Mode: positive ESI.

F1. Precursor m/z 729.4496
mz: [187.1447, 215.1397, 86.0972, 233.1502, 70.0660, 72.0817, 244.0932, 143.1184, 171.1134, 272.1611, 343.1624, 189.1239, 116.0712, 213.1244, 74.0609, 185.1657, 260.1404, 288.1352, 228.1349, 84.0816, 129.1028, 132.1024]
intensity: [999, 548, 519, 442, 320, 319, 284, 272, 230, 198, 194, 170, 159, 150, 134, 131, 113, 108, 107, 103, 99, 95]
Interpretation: Fragments with one fitting formula: 129.1028 C6H13N2O+, 116.0712 C5H10NO2+, 86.0972 C5H12N+, 84.0816 C5H10N+, 74.0609 C3H8NO+, 72.0817 C4H10N+, 70.0660 C4H8N+. No formula scored well. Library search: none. RT 613 s.

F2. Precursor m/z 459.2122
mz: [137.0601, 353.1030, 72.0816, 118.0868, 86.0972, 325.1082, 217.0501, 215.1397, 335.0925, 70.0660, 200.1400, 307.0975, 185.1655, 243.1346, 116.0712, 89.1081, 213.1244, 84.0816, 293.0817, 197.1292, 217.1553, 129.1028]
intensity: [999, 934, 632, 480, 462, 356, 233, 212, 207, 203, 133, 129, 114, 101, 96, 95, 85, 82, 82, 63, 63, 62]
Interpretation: Fragments with one fitting formula: 129.1028 C6H13N2O+, 118.0868 C5H12NO2+, 116.0712 C5H10NO2+, 89.1081 C4H13N2+, 86.0972 C5H12N+, 84.0816 C5H10N+, 72.0816 C4H10N+, 70.0660 C4H8N+. No formula scored well. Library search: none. RT 613 s.

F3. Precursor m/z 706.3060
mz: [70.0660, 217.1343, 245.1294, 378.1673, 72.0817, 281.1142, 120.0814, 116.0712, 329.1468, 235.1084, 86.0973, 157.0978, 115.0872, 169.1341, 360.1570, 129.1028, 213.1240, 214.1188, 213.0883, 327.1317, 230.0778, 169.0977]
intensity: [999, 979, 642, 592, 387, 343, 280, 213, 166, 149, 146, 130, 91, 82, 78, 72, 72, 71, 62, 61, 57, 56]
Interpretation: Fragments with one fitting formula: 129.1028 C6H13N2O+, 120.0814 C8H10N+, 116.0712 C5H10NO2+, 115.0872 C5H11N2O+, 86.0973 C5H12N+, 72.0817 C4H10N+, 70.0660 C4H8N+. No formula scored well. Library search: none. RT 614 s.

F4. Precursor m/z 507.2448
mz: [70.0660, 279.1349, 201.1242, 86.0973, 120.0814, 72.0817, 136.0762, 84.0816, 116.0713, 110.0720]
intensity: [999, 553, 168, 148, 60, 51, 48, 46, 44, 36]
ann: ["C4H8N+", "C14H19N2O4+", "C9H17N2O3+", "C5H12N+", "C8H10N+", "C4H10N+", "C8H10NO+", "C5H10N+", "C5H10NO2+", null]
Interpretation: Ion C24H35N4O8+, likely [M+H]+ of C24H34N4O8; structure open. RT 614 s.

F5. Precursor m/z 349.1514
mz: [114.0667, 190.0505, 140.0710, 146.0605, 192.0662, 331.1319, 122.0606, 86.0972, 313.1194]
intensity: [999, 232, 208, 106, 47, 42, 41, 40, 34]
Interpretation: Fragments with one fitting formula: 114.0667 C4H8N3O+. Ranked ion formulas (unconfirmed): C16H21N4O5+ 0.40. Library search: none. RT 615 s.

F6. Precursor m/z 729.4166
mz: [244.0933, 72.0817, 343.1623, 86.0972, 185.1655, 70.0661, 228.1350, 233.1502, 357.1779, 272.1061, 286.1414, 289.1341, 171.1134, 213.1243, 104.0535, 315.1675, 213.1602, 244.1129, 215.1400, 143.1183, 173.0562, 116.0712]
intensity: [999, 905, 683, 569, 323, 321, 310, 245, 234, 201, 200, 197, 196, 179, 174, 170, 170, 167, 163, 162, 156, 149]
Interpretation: Fragments with one fitting formula: 173.0562 C6H9N2O4+, 116.0712 C5H10NO2+, 86.0972 C5H12N+, 72.0817 C4H10N+, 70.0661 C4H8N+. No formula scored well. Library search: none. RT 615 s.

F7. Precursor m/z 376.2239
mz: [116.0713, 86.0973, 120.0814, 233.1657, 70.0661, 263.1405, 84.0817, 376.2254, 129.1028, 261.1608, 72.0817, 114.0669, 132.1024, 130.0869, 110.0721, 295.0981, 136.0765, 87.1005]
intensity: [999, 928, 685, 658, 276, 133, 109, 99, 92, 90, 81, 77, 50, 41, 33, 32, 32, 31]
ann: ["C5H10NO2+", "C5H12N+", "C8H10N+", "C14H21N2O+", "C4H8N+", "C14H19N2O3+", "C5H10N+", "precursor", "C6H13N2O+", "C15H21N2O2+", "C4H10N+", "C4H8N3O+", "C6H14NO2+", "C6H12NO2+", null, null, null, null]
Interpretation: Tentatively Leu-Phe-Pro, CC(C)CC(N)C(=O)NC(Cc1ccccc1)C(=O)N1CCCC1C(=O)O or a related isomer (C20H29N3O4, [M+H]+). RT 616 s.
Candidates for C20H29N3O4 [M+H]+, with the chance of each: Leu-Phe-Pro, CC(C)CC(N)C(=O)NC(Cc1ccccc1)C(=O)N1CCCC1C(=O)O, p=13%; Ile-Phe-Pro, CCC(C)C(N)C(=O)NC(Cc1ccccc1)C(=O)N1CCCC1C(=O)O, p=9%; Phe-Leu-Pro, CC(C)CC(NC(=O)C(N)Cc1ccccc1)C(=O)N1CCCC1C(=O)O, p=4%; Phe-Ile-Pro, CCC(C)C(NC(=O)C(N)Cc1ccccc1)C(=O)N1CCCC1C(=O)O, p=4%; not listed, p=70%

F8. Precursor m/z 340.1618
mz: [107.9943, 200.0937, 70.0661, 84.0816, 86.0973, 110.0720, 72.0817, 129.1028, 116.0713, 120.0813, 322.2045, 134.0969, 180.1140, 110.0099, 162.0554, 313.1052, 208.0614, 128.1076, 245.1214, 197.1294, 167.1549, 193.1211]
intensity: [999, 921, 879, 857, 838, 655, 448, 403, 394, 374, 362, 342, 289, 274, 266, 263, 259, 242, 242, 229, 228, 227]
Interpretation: Fragments with one fitting formula: 134.0969 C9H12N+, 129.1028 C6H13N2O+, 128.1076 C7H14NO+, 120.0813 C8H10N+, 116.0713 C5H10NO2+, 110.0720 C5H8N3+, 86.0973 C5H12N+, 84.0816 C5H10N+, 72.0817 C4H10N+, 70.0661 C4H8N+. No formula scored well. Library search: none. RT 616 s.

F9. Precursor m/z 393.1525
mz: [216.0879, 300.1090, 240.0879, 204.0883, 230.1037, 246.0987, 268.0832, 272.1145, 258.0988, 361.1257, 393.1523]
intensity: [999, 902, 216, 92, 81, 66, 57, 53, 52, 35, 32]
ann: ["C9H14NO5+", "C11H16N4O6+•", "C11H14NO5+", null, "C10H16NO5+", "C10H16NO6+", null, null, null, null, "precursor"]
Interpretation: Tentatively COC(=O)NC(C(=O)OC)C(O)Cc1c(C)nc2n(C)c3nc[nH]c3c(=O)n12 (C16H20N6O6, [M+H]+). Likely class: Carboxylic acids and derivatives. RT 616 s.
Candidates for C16H20N6O6 [M+H]+, with the chance of each: COC(=O)NC(C(=O)OC)C(O)Cc1c(C)nc2n(C)c3nc[nH]c3c(=O)n12, p=67%; COC(=O)NC(CC(O)c1c(C)nc2n(C)c3nc[nH]c3c(=O)n12)C(=O)OC (in silico), p=3%; not listed, p=30%

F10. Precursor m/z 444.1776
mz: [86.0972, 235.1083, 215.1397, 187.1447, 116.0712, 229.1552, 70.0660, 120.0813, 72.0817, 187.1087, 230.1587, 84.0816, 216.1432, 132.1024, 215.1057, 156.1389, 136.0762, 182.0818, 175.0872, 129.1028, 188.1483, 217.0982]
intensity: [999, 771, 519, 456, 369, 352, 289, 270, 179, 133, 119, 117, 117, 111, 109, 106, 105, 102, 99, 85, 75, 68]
ann: ["C5H12N+", "C12H15N2O3+", "C10H19N2O3+", "C9H19N2O2+", "C5H10NO2+", null, "C4H8N+", "C8H10N+", "C4H10N+", "C8H15N2O3+", null, "C5H10N+", null, "C6H14NO2+", "C12H13N3O+•", "C9H18NO+", "C8H10NO+", "C9H12NO3+", "C10H11N2O+", "C6H13N2O+", null, "C12H13N2O2+"]
Interpretation: Tentative composition C22H26N3O7+. RT 617 s.
Candidates for C22H25N3O7 [M+H]+, with the chance of each: Asp-Phe-Tyr, NC(CC(=O)O)C(=O)NC(Cc1ccccc1)C(=O)NC(Cc1ccc(O)cc1)C(=O)O, p=21%; Phe-Asp-Tyr, NC(Cc1ccccc1)C(=O)NC(CC(=O)O)C(=O)NC(Cc1ccc(O)cc1)C(=O)O, p=8%; NC(CC(=O)O)C(=O)NC(Cc1ccccc1)C(=O)NC(Cc1ccccc1O)C(=O)O (in silico), p=3%; not listed, p=68%

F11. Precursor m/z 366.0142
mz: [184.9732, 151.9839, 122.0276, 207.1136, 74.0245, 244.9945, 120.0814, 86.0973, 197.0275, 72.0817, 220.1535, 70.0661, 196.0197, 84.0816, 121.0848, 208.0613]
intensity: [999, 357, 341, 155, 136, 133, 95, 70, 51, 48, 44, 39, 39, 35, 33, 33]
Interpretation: Fragments with one fitting formula: 120.0814 C8H10N+, 86.0973 C5H12N+, 74.0245 C2H4NO2+. Ranked ion formulas (unconfirmed): C15H13ClN3O2S2+ 0.23. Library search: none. RT 617 s.

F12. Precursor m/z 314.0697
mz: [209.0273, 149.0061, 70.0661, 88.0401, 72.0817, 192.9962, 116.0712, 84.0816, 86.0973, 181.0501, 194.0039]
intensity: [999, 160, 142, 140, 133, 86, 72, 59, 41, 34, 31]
ann: ["C10H9O3S+", "C8H5OS+", "C4H8N+", "C3H6NO2+", "C4H10N+", "C9H5O3S+", "C5H10NO2+", "C5H10N+", "C5H12N+", null, null]
Interpretation: Ion C13H16NO6S+, likely [M+H]+ of C13H15NO6S; structure open. RT 618 s.

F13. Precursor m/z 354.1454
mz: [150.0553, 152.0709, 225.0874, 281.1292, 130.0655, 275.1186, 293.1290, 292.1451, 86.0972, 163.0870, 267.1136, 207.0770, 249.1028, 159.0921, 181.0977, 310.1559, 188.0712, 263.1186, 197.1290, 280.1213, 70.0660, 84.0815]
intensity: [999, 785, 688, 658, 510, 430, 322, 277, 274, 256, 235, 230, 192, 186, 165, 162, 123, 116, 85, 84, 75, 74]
ann: ["C8H8NO2+", "C8H10NO2+", "C10H13N2O4+", "C17H17N2O2+ (loss of C2H3NO2)", "C9H8N+", "C18H15N2O+ (loss of CH5NO3)", "C18H17N2O2+ (loss of CH3NO2)", "C18H18N3O+ (loss of CH2O3)", "C5H12N+", "C9H11N2O+", "C16H15N2O2+ (loss of C3H5NO2)", "C10H11N2O3+", "C16H13N2O+", "C10H11N2+", "C9H13N2O2+", "C18H20N3O2+ (loss of CO2)", "C11H10NO2+", "C17H15N2O+ (loss of C2H5NO3)", null, null, "C4H8N+", "C5H10N+"]
Interpretation: Ion C19H20N3O4+, likely [M+H]+ of C19H19N3O4; structure open. RT 618 s.
Candidates for C19H19N3O4 [M+H]+, with the chance of each: Cc1ncc(CO)c(C2NC(C(=O)O)Cc3c2[nH]c2ccccc32)c1O, p=46%; Cc1ncc(CO)c(C=NC(Cc2c[nH]c3ccccc23)C(=O)O)c1O, p=9%; O=C(O)C1=CC(=CC=NC(Cc2c[nH]c3ccccc23)C(=O)O)CCN1, p=3%; not listed, p=42%

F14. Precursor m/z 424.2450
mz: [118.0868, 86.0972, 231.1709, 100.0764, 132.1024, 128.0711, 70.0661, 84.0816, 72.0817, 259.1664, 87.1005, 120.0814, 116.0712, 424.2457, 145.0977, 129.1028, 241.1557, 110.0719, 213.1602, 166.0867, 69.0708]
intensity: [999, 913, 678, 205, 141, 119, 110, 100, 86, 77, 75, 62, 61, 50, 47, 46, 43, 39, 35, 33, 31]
ann: ["C5H12NO2+", "C5H12N+", "C11H23N2O3+", "C5H10NO+", "C6H14NO2+", "C6H10NO2+", "C4H8N+", "C5H10N+", "C4H10N+", "C12H23N2O4+", null, "C8H10N+", "C5H10NO2+", "precursor", "C6H13N2O2+", "C6H13N2O+", "C12H21N2O3+", null, null, null, null]
Interpretation: Ion C21H34N3O6+, likely [M+H]+ of C21H33N3O6; structure open. Likely class: Carboxylic acids and derivatives. RT 619 s.

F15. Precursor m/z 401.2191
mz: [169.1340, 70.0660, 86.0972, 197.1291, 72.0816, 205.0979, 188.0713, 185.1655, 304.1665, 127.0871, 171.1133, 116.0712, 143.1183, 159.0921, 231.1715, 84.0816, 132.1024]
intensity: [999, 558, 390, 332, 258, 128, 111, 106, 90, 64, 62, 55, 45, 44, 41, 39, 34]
ann: ["C9H17N2O+", "C4H8N+", "C5H12N+", "C10H17N2O2+", "C4H10N+", "C11H13N2O2+", "C11H10NO2+", "C10H21N2O+", "C16H22N3O3+ (loss of C5H7NO)", "C6H11N2O+", "C8H15N2O2+", "C5H10NO2+", "C7H15N2O+", "C10H11N2+", "C11H23N2O3+", null, null]
Interpretation: Tentatively CC(C)C(NC(=O)C1CCCN1)C(=O)NC(Cc1c[nH]c2ccccc12)C(=O)O or a related isomer (C21H28N4O4, [M+H]+). RT 620 s.
Candidates for C21H28N4O4 [M+H]+, with the chance of each: CC(C)C(NC(=O)C1CCCN1)C(=O)NC(Cc1c[nH]c2ccccc12)C(=O)O, p=37%; not listed, p=63%

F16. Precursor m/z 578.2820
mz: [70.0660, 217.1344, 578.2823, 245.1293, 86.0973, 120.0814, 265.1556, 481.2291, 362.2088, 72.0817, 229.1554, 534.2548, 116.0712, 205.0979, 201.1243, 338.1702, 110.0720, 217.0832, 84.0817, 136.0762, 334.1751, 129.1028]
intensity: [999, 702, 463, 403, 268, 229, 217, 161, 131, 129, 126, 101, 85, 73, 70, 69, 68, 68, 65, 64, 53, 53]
ann: ["C4H8N+", "C13H17N2O+", "precursor", "C14H17N2O2+", "C5H12N+", "C8H10N+", "C14H21N2O3+", "C20H34N4NaO8+ (loss of C5H7NO)", "C19H28N3O4+", "C4H10N+", "C11H21N2O3+", "C23H37N5NaO8+ (loss of C2H4O)", "C5H10NO2+", "C11H13N2O2+", "C9H17N2O3+", null, "C5H8N3+", "C8H13N2O5+", "C5H10N+", "C8H10NO+", null, "C6H13N2O+"]
Interpretation: Ion C25H41N5NaO9+, likely [M+Na]+ of C25H41N5O9; structure open. A better scan would help confirm this. RT 620 s.

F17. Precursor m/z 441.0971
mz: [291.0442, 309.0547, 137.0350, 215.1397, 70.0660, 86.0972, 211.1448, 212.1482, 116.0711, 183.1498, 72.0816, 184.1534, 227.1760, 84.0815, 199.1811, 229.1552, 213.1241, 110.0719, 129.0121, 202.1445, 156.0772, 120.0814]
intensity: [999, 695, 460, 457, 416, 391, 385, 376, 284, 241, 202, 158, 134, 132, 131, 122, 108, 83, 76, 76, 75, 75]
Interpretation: Losses from the precursor: C5H8O4 to 309.0547. Fragments with one fitting formula: 156.0772 C6H10N3O2+, 120.0814 C8H10N+, 116.0711 C5H10NO2+, 110.0719 C5H8N3+, 86.0972 C5H12N+, 84.0815 C5H10N+, 72.0816 C4H10N+, 70.0660 C4H8N+. No formula scored well. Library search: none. RT 620 s.

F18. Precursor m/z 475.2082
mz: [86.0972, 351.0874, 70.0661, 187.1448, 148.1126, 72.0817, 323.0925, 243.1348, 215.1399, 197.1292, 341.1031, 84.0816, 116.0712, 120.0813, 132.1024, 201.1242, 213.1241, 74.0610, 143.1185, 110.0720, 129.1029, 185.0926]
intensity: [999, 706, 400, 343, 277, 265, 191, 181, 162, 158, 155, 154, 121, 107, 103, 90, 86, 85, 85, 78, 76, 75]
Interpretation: Fragments with one fitting formula: 148.1126 C10H14N+, 143.1185 C7H15N2O+, 132.1024 C6H14NO2+, 129.1029 C6H13N2O+, 120.0813 C8H10N+, 116.0712 C5H10NO2+, 110.0720 C5H8N3+, 86.0972 C5H12N+, 84.0816 C5H10N+, 74.0610 C3H8NO+, 72.0817 C4H10N+, 70.0661 C4H8N+. No formula scored well. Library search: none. RT 621 s.

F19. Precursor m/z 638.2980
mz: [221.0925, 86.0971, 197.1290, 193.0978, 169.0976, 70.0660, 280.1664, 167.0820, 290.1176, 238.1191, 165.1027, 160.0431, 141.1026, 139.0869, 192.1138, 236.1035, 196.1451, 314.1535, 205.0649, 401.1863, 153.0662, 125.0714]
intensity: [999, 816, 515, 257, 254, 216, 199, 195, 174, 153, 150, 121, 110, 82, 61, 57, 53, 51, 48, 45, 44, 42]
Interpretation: Fragments with one fitting formula: 86.0971 C5H12N+, 70.0660 C4H8N+. No formula scored well. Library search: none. RT 621 s.

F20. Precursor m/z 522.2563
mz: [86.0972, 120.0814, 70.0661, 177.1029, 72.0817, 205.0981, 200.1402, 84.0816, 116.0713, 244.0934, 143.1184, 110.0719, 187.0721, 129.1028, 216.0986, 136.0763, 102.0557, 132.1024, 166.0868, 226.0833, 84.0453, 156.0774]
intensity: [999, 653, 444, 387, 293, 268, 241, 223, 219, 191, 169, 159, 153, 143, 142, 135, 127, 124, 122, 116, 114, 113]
ann: ["C5H12N+", "C8H10N+", "C4H8N+", "C10H13N2O+", "C4H10N+", "C11H13N2O2+", "C9H18N3O2+", "C5H10N+", "C5H10NO2+", "C9H14N3O5+", "C7H15N2O+", "C5H8N3+", "C7H11N2O4+", "C6H13N2O+", "C8H14N3O4+", "C8H10NO+", "C4H8NO2+", "C6H14NO2+", "C9H12NO2+", "C9H12N3O4+", "C4H6NO+", "C6H10N3O2+"]
Interpretation: Ion C24H36N5O8+, likely [M+H]+ of C24H35N5O8; structure open. RT 622 s.

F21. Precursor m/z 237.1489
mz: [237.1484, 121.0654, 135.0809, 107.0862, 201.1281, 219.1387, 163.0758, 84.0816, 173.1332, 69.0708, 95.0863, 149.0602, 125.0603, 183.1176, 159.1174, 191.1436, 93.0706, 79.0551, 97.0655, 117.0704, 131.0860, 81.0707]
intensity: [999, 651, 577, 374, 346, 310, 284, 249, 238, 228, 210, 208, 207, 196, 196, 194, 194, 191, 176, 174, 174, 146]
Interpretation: Losses from the precursor: H2O to 219.1387, 2 H2O to 201.1281, 3 H2O to 183.1176, CH2O2 + H2O to 173.1332. Fragments with one fitting formula: 173.1332 C13H17+, 159.1174 C12H15+, 131.0860 C10H11+, 125.0603 C7H9O2+, 121.0654 C8H9O+, 117.0704 C9H9+, 107.0862 C8H11+, 97.0655 C6H9O+, 95.0863 C7H11+, 93.0706 C7H9+, 84.0816 C5H10N+, 81.0707 C6H9+, 79.0551 C6H7+, 69.0708 C5H9+. No formula scored well. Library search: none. RT 622 s.

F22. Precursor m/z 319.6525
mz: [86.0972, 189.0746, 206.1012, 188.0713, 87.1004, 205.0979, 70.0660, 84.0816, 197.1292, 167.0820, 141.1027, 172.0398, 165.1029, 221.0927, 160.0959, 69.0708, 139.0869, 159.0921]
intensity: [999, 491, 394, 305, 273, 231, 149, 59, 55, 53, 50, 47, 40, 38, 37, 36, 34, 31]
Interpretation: Fragments with one fitting formula: 86.0972 C5H12N+, 84.0816 C5H10N+, 70.0660 C4H8N+. No formula scored well. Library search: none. RT 622 s.

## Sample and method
Sample origin: Mus musculus
MS platform: Q-Exactive
Study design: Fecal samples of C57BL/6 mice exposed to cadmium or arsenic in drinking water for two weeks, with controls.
Method: nanoLC Q-Exactive positive DDA
Strain: C57BL/6
Material: feces
Time: 2 weeks exposure
Medium: drinking water
Project: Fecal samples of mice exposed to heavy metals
